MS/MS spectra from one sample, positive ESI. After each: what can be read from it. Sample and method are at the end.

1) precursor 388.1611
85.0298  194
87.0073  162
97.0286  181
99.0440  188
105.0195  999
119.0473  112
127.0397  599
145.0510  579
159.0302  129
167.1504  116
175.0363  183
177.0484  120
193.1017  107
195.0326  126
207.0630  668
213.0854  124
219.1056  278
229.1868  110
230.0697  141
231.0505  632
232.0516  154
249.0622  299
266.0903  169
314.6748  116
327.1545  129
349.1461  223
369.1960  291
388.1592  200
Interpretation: Ion formula probably C17H26NO9+. Another ion of the same compound would help confirm this. Elutes at 2.6 min.

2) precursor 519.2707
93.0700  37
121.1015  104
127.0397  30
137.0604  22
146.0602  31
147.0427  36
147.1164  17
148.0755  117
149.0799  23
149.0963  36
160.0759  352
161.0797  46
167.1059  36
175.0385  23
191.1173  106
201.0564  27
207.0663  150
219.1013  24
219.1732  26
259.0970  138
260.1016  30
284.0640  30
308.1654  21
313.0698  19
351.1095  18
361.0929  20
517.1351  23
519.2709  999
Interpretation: Ion C27H39N2O8+, likely [M+H]+ of C27H38N2O8; structure open. This scan alone may not settle the call. Confidence 0.72. Elutes at 2.6 min.
Peak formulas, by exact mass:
93.0700: C7H9+
121.1015: C9H13+
127.0397: C6H7O3+
137.0604: C8H9O2+
146.0602: C9H8NO+
147.1164: C11H15+
148.0755: C9H10NO+
149.0963: C10H13O+
160.0759: C10H10NO+
167.1059: C10H15O2+
175.0385: C10H7O3+
191.1173: C11H15N2O+
207.0663: C11H11O4+
219.1013: C13H15O3+
259.0970: C15H15O4+
308.1654: C20H22NO2+
361.0929: C18H17O8+
519.2709: C27H39N2O8+ (precursor)

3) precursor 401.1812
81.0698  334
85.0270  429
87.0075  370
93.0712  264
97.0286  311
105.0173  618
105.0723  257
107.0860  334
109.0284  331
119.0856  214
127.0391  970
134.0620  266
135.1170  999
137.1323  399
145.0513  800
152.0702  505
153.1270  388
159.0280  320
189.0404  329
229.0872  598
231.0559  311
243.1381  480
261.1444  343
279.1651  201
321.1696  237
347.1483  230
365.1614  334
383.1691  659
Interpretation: Ion C19H29O9+, likely [M+H]+ of C19H28O9; structure open. Confidence 0.72. Elutes at 2.6 min.
Peak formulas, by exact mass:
81.0698: C6H9+
87.0075: C3H3O3+
97.0286: C5H5O2+
105.0173: C3H5O4+
107.0860: C8H11+
109.0284: C6H5O2+
119.0856: C9H11+
127.0391: C6H7O3+
135.1170: C10H15+
137.1323: C10H17+
153.1270: C10H17O+
159.0280: C6H7O5+
189.0404: C7H9O6+
243.1381: C16H19O2+
321.1696: C18H25O5+ (CH4O4 lost)
347.1483: C19H23O6+ (3 H2O lost)
383.1691: C19H27O8+ (H2O lost)

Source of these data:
Organism or sample type: Citrus sinensis
Mass spectrometer: maXis 4G
Preparation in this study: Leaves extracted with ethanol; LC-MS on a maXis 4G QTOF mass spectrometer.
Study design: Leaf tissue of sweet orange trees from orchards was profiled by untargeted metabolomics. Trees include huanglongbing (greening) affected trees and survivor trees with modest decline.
Material: leaf
Method: maXis 4G LC-MS
Extract: ethanol
Dataset: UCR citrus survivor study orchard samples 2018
